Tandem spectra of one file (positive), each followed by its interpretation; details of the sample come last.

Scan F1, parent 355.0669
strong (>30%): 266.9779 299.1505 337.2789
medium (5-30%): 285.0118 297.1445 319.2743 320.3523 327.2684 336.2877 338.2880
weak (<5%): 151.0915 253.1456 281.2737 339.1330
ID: Reads as siloxane background ion. A better scan would help confirm this. (p = 0.93). Retention time: 1248 s.

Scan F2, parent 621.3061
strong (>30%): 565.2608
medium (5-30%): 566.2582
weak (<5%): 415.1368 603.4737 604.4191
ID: Formula candidates: C29H49O14+ 0.23. Retention time: 1257 s.

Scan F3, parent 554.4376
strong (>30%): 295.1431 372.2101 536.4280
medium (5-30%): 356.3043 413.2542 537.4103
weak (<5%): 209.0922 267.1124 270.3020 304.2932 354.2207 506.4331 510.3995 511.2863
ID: The ion is C32H60NO6+. A better scan would help confirm this. Retention time: 1259 s.

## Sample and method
Organism or sample type: Homo sapiens
Mass spectrometer: LTQ Orbitrap Velos
Study design: Lipidomics of human 2B4 cells mock-infected or infected with icSARS-CoV or the icSARS-CoV delta ORF6 mutant at MOI 5. Cells were harvested over a time course from 0 to 72 h post-infection, with replicates per group.
Preparation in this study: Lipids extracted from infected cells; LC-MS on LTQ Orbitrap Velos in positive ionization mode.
Time: 24 h post-infection
Strain: 2B4
Material: cells
Dose: MOI 5
Treatment: icSARS-CoV infection
Method: lipidomics, positive ionization, LTQ Orbitrap Velos
Project: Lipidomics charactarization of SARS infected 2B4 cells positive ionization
